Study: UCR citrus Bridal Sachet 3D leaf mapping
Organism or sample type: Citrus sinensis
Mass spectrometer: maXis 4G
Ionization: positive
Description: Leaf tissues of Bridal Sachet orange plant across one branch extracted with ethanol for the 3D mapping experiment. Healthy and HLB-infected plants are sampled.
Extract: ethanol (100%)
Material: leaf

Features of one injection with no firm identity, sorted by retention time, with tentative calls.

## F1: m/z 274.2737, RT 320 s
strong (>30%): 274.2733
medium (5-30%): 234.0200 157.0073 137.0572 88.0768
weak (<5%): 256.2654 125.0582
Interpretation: Tentative composition C16H36NO2+.

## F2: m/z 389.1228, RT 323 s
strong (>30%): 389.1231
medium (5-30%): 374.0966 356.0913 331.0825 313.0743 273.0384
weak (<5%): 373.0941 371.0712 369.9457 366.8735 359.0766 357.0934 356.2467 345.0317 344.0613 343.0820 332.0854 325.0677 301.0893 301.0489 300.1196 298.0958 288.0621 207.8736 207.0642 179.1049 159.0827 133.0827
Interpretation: Ion formula C20H21O8+; adduct and structure open.

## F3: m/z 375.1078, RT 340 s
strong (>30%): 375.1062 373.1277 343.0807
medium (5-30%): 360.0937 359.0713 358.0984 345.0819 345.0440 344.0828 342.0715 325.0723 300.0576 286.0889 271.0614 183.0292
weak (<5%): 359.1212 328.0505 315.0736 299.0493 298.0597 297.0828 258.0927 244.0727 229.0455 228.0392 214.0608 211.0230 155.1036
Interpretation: Ion formula C19H19O8+; adduct and structure open. This scan alone may not settle the call.

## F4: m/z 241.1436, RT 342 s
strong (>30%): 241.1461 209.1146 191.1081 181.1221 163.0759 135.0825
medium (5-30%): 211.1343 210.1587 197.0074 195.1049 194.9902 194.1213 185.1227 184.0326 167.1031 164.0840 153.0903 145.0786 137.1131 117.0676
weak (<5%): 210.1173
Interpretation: Tentative composition C13H21O4+. This scan alone may not settle the call.

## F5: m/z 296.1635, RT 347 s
strong (>30%): 296.1648 [C19H22NO2+ precursor] 131.0475 [C9H7O+]
medium (5-30%): 166.1224 [C10H16NO+] 135.0789 [C9H11O+] 132.0552
weak (<5%): 294.2145 291.0951 288.9915 288.9630 279.9719 271.1555 271.0122 269.1443 261.1147 255.1309 251.0776 249.0146 241.1406 233.1545 222.9288 221.1760 214.9216 204.9797 195.1009 167.0236 131.0690 130.0485 103.0550 [C8H7+]
Interpretation: Likely formula C19H21NO2 ([M+H]+, ion C19H22NO2+).
Structure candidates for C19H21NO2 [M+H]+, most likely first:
  Herclavine, COc1ccc(CCN(C)C(=O)C=Cc2ccccc2)cc1: 32%
  CC(NC(=O)C=Cc1ccccc1)=C1C(=O)CC2C1C2(C)C: 18%
  CC(=O)C1=C(NC(=O)C=Cc2ccccc2)CC2C1C2(C)C: 6%
  C=C(C)C1CC(NC(=O)C=Cc2ccccc2)=C(C(C)=O)C1: 4%
  none of these: 40%

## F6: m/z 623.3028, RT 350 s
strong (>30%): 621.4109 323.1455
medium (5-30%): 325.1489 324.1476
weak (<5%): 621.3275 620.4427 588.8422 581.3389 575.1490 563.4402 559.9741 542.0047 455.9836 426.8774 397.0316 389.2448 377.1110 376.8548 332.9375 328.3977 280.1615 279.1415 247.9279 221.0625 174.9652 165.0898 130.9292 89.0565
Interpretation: Tentative composition C30H48NaO12+.

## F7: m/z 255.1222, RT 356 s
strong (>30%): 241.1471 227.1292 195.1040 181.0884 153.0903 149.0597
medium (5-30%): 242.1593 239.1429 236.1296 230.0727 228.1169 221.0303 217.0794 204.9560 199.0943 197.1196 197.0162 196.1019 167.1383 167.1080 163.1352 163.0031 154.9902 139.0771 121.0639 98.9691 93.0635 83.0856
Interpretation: Tentative composition C13H19O5+. This scan alone may not settle the call. Much of the strong signal is not assigned to this ion.

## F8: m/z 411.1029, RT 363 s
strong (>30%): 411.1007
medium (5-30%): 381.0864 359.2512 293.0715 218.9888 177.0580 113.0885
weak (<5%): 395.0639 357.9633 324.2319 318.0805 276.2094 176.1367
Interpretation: Tentative composition C20H20NaO8+. This scan alone may not settle the call.

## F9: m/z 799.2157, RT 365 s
strong (>30%): 412.1080 411.0984
medium (5-30%): 797.5512 797.4399 795.4003 655.3340 606.1531 459.1515 452.1358 407.2497 235.1095 163.0125
weak (<5%): 781.6027 750.4011 650.8442 632.9848 574.0422 569.9987 525.2448 521.0936 [C23H21O14+] 410.0851 395.0784 363.0364 362.1601 339.8061 315.0503 241.0610 [C16H10NaO+] 234.1885
Interpretation: Ion formula C40H40NaO16+; adduct and structure open. This scan alone may not settle the call.
Structure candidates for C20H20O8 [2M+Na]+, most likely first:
  5-Demethylnobiletin, COc1ccc(-c2cc(=O)c3c(O)c(OC)c(OC)c(OC)c3o2)cc1OC: 11%
  none of these: 89%

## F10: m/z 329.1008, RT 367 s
strong (>30%): 329.1008 [C18H17O6+ precursor]
medium (5-30%): 314.0768 [C17H14O6+•] 296.0674 [C17H12O5+•] 269.0791 [C16H13O4+ (C2H4O2 lost)] 268.0689
weak (<5%): 297.0700 286.0887 282.8807 281.9712 270.0253 267.0654 [C16H11O4+ (C2H6O2 lost)] 242.7878 241.0520 240.0782 [C15H12O3+•] 237.0548 [C15H9O3+ (C3H8O3 lost)] 233.0508 211.0769 200.0499 197.0598 [C13H9O2+] 158.0715 [C11H10O+•] 154.0315 153.0105 152.0072 151.0822 136.0167 133.0626 132.0560 [C9H8O+•]
Interpretation: Likely formula C18H16O6 ([M+H]+, ion C18H17O6+).
Structure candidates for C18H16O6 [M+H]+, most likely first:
  COc1ccc(-c2cc(=O)c3c(OC)c(O)c(CO)cc3o2)cc1: 9%
  COc1cc(-c2cc(=O)oc3cc(O)ccc23)cc(OC)c1OC: 7%
  3'-Hydroxy-5,7,4'-trimethoxy-4-phenylcoumarin, COc1cc(OC)c2c(-c3ccc(OC)c(O)c3)cc(=O)oc2c1: 6%
  3-hydroxy-2-(2,3,4-trimethoxyphenyl)chromen-4-one, COc1ccc(-c2oc3ccccc3c(=O)c2O)c(OC)c1OC: 6%
  none of these: 72%

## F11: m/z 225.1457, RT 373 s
strong (>30%): 81.0303 [C3H6NaO+]
medium (5-30%): 221.1471 217.0718 211.0992 208.0916 208.0674 202.0763 201.0459 197.1118 186.9574 186.9221 178.9563 173.0739 167.1008 166.9825 161.9429 156.9547 154.9580 152.0521 151.0966 149.0117 139.0716 [C6H12NaO2+ (C5H10O lost)] 138.0591 137.0563 [C6H10NaO2+ (C5H12O lost)] 126.0283 123.0522 94.0389 85.0617
Interpretation: Likely formula C11H22O3 ([M+Na]+, ion C11H22NaO3+). This ion alone may not settle the call.

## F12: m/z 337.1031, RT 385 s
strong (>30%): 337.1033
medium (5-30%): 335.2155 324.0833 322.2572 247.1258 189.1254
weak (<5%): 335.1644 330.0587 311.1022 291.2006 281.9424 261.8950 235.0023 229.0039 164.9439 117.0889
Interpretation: Tentative composition C18H18NaO5+. This ion alone may not settle the call.

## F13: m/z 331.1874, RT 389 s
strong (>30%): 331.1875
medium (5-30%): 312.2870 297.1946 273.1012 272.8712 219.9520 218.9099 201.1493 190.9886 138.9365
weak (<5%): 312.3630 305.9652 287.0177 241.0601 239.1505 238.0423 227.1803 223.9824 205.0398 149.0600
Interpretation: Ion formula C18H28NaO4+; adduct and structure open. This ion alone may not settle the call.

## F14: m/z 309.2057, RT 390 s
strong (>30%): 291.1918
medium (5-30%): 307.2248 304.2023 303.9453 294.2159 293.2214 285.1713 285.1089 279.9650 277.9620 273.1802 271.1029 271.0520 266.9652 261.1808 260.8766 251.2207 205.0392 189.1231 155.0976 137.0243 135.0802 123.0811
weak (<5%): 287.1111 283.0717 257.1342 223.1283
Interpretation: Tentative composition C18H29O4+.

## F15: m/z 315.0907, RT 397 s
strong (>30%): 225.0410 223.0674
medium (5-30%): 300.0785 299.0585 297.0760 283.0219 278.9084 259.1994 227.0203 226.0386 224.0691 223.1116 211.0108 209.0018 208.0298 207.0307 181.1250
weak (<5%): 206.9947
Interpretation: Reads as siloxane background ion.
